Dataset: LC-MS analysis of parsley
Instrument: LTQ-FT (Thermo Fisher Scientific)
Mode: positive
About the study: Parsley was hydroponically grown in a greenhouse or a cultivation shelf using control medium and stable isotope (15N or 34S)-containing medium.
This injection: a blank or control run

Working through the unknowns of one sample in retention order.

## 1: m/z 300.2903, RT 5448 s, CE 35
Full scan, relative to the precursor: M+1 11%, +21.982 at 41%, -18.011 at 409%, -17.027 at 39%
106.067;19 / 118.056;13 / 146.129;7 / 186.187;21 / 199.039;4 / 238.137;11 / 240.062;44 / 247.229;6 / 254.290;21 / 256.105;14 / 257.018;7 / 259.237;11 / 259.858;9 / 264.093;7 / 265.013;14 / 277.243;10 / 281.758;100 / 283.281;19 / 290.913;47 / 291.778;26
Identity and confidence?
Tentative composition C18H38NO2+. This ion alone may not settle the call. Some main peaks are unassigned, so the spectrum may be mixed.

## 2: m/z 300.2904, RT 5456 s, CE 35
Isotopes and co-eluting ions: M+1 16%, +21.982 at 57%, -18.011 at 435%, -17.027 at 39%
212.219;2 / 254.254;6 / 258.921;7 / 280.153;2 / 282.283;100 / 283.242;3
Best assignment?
Tentative composition C18H38NO2+.

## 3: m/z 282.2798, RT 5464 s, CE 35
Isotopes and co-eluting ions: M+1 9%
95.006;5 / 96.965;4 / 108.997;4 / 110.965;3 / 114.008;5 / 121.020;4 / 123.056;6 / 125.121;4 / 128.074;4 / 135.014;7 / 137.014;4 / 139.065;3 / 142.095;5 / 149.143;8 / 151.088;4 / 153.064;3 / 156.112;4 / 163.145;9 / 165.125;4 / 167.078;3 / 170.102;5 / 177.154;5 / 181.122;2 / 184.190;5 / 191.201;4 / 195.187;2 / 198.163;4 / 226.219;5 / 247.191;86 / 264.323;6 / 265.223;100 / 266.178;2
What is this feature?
Tentative composition C18H36NO+. This scan alone may not settle the call. Some main peaks are unassigned, so the spectrum may be mixed.

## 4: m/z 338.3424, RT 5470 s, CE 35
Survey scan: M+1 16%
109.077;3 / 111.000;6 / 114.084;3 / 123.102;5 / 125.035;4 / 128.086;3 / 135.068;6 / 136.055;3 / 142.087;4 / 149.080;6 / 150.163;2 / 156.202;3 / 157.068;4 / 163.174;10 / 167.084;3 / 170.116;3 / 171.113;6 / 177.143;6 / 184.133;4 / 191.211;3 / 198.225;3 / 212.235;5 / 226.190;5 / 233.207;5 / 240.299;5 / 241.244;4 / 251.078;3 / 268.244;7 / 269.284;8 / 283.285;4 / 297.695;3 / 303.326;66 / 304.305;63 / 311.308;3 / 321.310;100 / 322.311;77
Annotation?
Tentative composition C22H44NO+. This spectrum alone may not be enough to confirm it. Some main peaks are unassigned, so the spectrum may be mixed.

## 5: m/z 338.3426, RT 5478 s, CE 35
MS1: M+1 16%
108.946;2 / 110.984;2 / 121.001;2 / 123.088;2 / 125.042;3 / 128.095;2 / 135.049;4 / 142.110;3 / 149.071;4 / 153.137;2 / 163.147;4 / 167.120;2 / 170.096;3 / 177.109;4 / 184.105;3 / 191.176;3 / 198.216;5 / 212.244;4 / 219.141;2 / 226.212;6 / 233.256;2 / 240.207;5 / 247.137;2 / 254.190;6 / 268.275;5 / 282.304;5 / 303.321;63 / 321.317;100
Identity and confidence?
Tentative composition C22H44NO+. This spectrum alone may not be enough to confirm it. Estimated probability 0.77.
Assigned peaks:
  321.317: C22H41O+ loss of NH3

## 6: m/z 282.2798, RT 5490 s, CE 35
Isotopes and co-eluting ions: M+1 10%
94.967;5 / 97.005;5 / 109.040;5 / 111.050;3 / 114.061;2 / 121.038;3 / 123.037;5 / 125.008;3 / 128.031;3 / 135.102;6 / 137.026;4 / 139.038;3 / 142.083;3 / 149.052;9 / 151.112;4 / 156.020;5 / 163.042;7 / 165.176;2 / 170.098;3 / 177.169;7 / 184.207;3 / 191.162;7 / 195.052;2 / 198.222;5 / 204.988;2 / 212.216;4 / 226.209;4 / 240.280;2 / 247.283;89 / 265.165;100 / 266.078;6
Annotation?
Unknown.

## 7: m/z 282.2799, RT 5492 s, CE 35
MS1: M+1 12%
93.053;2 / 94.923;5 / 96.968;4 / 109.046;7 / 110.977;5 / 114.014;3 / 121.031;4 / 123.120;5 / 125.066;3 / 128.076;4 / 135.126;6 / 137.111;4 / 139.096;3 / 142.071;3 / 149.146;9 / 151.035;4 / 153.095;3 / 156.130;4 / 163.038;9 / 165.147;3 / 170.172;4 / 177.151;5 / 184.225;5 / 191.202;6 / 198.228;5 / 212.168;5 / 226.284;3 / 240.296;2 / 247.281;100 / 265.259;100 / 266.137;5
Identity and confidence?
Tentative composition C18H36NO+. This scan alone may not settle the call. Some main peaks are unassigned, so the spectrum may be mixed.

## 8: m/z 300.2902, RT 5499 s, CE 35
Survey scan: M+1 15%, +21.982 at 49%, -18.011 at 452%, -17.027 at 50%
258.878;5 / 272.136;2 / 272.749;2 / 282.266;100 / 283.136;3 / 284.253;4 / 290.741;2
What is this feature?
Tentative composition C18H38NO2+. Some main peaks are unassigned, so the spectrum may be mixed.

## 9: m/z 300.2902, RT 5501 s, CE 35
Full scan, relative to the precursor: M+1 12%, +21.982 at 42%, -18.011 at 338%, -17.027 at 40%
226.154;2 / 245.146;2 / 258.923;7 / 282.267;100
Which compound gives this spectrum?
Tentative composition C18H38NO2+. Some main peaks are unassigned, so the spectrum may be mixed.

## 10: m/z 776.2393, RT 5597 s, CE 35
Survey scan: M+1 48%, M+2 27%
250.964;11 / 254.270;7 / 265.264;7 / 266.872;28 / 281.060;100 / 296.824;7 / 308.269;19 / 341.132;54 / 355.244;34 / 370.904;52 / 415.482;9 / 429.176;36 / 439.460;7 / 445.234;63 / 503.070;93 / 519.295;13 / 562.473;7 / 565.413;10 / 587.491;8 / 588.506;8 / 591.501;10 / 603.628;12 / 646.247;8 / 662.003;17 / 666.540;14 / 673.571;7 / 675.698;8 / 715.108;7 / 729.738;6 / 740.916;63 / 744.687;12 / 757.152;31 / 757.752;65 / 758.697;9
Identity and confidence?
Tentative composition C36H42NO18+.

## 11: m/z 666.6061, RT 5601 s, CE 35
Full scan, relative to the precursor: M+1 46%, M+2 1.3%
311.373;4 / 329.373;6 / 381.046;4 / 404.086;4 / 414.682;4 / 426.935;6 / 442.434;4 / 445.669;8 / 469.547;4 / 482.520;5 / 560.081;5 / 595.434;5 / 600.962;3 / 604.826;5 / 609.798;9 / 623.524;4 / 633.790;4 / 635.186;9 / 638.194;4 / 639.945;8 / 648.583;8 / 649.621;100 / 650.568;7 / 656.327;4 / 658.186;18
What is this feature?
Likely inorganic or metal-containing ion. Estimated probability 0.65.

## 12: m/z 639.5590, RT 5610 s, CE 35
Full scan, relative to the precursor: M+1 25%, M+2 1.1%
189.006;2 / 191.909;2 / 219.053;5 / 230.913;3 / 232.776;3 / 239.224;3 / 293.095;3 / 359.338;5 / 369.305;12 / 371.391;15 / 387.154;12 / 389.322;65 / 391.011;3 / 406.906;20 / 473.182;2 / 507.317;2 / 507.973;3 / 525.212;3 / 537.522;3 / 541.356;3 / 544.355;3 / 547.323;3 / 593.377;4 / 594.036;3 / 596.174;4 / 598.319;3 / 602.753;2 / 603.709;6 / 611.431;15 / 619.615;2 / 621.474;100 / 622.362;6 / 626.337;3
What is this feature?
Tentative composition C39H75O6+. This scan alone may not settle the call. Some main peaks are unassigned, so the spectrum may be mixed.

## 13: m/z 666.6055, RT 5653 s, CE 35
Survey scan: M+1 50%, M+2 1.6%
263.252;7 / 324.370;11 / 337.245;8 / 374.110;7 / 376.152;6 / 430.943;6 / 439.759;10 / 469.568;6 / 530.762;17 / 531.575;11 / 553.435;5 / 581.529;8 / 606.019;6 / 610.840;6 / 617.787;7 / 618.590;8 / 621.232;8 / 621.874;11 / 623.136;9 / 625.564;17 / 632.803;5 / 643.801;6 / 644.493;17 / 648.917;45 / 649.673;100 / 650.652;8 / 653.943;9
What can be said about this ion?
Likely inorganic or metal-containing ion. Estimated probability 0.65.

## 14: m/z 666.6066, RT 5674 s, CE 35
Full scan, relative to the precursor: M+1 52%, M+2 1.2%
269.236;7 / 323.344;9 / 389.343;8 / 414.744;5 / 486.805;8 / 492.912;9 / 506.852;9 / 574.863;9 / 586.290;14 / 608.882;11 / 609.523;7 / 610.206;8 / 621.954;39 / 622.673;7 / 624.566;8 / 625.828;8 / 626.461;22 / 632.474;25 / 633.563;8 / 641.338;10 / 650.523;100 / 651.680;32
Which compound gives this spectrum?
Likely inorganic or metal-containing ion. Estimated probability 0.65.

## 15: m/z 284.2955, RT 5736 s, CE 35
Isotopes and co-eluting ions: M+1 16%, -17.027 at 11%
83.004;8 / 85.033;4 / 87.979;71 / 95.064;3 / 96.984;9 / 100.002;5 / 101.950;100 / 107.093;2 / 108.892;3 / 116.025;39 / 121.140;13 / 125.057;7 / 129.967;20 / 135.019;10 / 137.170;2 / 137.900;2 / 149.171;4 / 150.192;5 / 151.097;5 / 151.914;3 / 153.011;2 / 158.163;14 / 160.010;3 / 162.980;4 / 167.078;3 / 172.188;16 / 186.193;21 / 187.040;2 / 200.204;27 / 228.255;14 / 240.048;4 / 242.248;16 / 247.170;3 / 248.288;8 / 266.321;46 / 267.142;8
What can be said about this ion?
Losses from the precursor: C3H6 to 242.248.

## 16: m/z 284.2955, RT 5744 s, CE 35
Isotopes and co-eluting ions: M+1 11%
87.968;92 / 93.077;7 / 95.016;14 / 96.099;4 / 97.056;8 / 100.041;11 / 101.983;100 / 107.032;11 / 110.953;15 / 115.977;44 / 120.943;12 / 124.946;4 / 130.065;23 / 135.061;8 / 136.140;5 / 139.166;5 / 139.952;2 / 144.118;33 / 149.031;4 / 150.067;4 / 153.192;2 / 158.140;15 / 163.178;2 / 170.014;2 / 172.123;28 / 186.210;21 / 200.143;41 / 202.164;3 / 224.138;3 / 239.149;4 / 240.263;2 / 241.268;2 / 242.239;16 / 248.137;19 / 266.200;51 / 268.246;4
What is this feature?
No annotation.
